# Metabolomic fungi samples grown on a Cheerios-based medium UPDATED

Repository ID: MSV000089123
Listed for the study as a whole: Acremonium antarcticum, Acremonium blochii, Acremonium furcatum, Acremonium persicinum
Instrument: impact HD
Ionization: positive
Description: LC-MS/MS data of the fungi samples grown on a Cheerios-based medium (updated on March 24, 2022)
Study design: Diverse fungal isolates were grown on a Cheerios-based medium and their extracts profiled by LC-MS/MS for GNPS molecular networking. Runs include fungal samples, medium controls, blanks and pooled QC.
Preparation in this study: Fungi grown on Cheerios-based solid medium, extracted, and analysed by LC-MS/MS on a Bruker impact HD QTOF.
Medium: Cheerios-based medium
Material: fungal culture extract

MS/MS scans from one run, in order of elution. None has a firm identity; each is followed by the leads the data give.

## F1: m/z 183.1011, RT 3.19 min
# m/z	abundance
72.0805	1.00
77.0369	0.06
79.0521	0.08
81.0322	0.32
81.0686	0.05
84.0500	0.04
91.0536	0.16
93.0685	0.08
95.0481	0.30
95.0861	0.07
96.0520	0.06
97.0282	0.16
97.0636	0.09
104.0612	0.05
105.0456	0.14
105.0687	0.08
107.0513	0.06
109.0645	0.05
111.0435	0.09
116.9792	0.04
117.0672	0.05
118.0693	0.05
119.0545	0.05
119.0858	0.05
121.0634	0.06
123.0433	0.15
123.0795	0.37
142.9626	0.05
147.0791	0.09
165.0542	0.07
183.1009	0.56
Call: Assigned ions: 97.0282 C5H5O2+, 95.0481 C6H7O+, 91.0536 C7H7+, 81.0322 C5H5O+. Ion formula probably C10H15O3+.

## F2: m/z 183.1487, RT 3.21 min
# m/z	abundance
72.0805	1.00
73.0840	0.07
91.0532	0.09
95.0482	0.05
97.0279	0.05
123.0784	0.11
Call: Composition C10H19N2O+; not identified further. This scan alone may not settle the call.

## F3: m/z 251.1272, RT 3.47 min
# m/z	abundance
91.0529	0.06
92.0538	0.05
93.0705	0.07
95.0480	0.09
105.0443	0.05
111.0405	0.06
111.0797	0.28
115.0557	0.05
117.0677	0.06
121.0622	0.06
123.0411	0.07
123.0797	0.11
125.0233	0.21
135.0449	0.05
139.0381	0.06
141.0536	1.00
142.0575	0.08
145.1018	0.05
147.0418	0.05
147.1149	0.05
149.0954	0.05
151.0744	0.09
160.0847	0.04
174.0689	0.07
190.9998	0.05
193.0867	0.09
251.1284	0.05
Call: Fragment formulas: 141.0536 C7H9O3+, 125.0233 C6H5O3+, 111.0797 C7H11O+. C14H19O4+; most likely C14H18O4 as [M+H]+. No structure assigned.

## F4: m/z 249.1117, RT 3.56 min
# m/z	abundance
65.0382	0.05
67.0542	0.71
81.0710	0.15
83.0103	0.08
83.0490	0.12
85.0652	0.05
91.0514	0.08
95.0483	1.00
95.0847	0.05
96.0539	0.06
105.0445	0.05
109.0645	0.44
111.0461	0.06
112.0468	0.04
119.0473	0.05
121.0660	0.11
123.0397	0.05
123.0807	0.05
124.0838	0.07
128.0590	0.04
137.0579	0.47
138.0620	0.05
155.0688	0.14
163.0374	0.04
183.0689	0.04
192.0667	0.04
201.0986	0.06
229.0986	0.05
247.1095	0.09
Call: C14H17O4+; most likely C14H16O4 as [M+H]+. No structure assigned. This scan alone may not settle the call.

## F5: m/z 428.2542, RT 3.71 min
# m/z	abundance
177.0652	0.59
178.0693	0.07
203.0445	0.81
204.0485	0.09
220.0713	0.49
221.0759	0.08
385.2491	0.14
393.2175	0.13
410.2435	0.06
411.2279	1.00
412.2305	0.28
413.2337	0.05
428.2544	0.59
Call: Assigned ions: 411.2279 C24H31N2O4+, 203.0445 C10H7N2O3+. C24H34N3O4+; most likely C24H33N3O4 as [M+H]+. No structure assigned.

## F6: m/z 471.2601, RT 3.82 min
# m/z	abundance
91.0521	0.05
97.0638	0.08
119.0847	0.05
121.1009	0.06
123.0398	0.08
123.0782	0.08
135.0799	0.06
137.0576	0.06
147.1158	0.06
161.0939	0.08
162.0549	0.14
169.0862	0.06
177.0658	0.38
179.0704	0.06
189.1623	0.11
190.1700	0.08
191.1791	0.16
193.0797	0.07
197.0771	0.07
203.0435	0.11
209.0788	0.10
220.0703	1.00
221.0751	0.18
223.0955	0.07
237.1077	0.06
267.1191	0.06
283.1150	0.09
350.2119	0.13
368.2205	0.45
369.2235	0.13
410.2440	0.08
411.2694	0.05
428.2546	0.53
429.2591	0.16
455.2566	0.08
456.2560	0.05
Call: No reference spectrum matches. Formula: undetermined. Neutral losses: HNCO to 428.2546. Low-mass fragments fit 121.1009 C9H13+, 119.0847 C9H11+.

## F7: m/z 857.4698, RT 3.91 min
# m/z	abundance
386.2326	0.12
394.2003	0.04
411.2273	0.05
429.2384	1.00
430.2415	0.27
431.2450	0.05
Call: Ion formula probably C48H65N4O10+. Another ion of the same compound would help confirm this.

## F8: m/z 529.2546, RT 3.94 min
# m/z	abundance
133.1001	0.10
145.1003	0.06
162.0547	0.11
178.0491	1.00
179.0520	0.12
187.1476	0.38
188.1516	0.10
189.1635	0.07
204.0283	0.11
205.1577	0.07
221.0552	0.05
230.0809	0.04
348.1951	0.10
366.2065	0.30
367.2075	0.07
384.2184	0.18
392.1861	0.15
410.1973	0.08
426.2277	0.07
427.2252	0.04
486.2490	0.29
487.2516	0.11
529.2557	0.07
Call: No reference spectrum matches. Candidate ion formulas, none certain: C28H37N2O8+ (95% of fragment height). Neutral losses: HNCO to 486.2490. Low-mass fragments fit 145.1003 C11H13+.
